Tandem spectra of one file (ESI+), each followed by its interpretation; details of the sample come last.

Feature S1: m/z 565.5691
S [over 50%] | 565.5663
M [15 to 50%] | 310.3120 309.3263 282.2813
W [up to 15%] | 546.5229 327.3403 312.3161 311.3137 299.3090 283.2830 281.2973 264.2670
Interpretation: Likely N-[2-(hexadecanoylamino)ethyl]octadecanamide, CCCCCCCCCCCCCCCCCC(=O)NCCNC(=O)CCCCCCCCCCCCCCC or a close isomer (C36H72N2O2, [M+H]+). Retention time: 441 s.

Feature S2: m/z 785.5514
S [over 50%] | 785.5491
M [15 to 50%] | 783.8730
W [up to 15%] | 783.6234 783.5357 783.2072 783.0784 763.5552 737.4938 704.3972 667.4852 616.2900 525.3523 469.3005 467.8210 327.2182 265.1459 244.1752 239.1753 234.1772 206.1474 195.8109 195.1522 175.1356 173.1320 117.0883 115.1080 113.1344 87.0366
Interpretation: Fragments with one fitting formula: 173.1320 C13H17+. Formula: undetermined. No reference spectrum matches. Retention time: 445 s.

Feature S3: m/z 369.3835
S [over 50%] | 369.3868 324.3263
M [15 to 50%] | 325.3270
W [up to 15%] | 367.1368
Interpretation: Losses from the precursor: C2H7N to 324.3263. Formula candidates: C23H49N2O+, score 0.23. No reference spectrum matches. Retention time: 447 s.

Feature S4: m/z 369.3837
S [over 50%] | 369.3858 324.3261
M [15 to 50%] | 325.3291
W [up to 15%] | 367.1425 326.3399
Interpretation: Ion formula probably C23H49N2O+. Retention time: 447 s.
Peak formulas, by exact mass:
369.3858 C23H49N2O+ precursor
326.3399 C21H44NO+
324.3261 C21H42NO+
Ranked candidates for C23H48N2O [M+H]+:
Stearamidopropyl dimethylamine, CCCCCCCCCCCCCCCCCC(=O)NCCCN(C)C, p=26%
N-[3-(dimethylamino)propyl]-16-methylheptadecanamide, CC(C)CCCCCCCCCCCCCCC(=O)NCCCN(C)C, p=16%
N-[1-(dimethylamino)propan-2-yl]octadecanamide, CCCCCCCCCCCCCCCCCC(=O)NC(C)CN(C)C, p=3%
other, p=55%

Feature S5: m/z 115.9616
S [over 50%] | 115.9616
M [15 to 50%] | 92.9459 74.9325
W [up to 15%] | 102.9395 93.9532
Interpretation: Reads as inorganic or metal-containing ion. This scan alone may not settle the call. Retention time: 448 s.

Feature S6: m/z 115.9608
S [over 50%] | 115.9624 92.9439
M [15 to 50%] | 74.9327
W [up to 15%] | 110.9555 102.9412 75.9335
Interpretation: Reads as inorganic or metal-containing ion. Retention time: 448 s.

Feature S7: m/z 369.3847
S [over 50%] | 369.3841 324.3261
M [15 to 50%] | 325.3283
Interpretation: Tentatively Stearamidopropyl dimethylamine, CCCCCCCCCCCCCCCCCC(=O)NCCCN(C)C or a related isomer (C23H48N2O, [M+H]+). This scan alone may not settle the call. Retention time: 449 s.
Peak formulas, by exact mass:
369.3841 C23H49N2O+ precursor
324.3261 C21H42NO+
Ranked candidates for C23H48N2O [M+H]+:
Stearamidopropyl dimethylamine, CCCCCCCCCCCCCCCCCC(=O)NCCCN(C)C, p=63%
N-[3-(dimethylamino)propyl]-16-methylheptadecanamide, CC(C)CCCCCCCCCCCCCCC(=O)NCCCN(C)C, p=5%
other, p=32%

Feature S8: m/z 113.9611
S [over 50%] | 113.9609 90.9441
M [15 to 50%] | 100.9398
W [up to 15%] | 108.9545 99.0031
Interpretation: Reads as inorganic or metal-containing ion. Retention time: 451 s.

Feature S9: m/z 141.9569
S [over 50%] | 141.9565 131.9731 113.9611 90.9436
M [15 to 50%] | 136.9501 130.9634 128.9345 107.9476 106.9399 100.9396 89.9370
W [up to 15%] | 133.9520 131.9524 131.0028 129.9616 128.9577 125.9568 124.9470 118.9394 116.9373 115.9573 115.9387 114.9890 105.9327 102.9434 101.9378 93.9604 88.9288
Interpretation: Reads as inorganic or metal-containing ion. Retention time: 453 s.

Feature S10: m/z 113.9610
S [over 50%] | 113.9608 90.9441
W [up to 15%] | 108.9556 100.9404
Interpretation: Reads as inorganic or metal-containing ion. Retention time: 453 s.

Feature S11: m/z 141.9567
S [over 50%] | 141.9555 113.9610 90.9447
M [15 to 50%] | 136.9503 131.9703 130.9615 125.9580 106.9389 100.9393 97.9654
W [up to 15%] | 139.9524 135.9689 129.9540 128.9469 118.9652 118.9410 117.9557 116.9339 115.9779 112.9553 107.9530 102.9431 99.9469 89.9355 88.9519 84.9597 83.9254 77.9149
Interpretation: Reads as inorganic or metal-containing ion. Retention time: 453 s.

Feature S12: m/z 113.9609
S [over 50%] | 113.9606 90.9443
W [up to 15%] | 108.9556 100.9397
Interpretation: Reads as inorganic or metal-containing ion. Retention time: 454 s.

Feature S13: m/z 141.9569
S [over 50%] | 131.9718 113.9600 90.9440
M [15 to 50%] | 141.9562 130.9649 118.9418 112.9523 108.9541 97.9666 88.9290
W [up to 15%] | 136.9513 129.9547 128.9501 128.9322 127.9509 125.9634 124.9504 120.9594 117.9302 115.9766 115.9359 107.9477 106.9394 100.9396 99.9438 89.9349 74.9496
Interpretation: Reads as inorganic or metal-containing ion. Retention time: 454 s.

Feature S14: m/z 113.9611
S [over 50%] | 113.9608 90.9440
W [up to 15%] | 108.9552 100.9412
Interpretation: Reads as inorganic or metal-containing ion. Retention time: 455 s.

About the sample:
Organism or sample type: Homo sapiens
Mass spectrometer: maXis
Material: skin
Clinical group: healthy
Title: DrugMetabolism
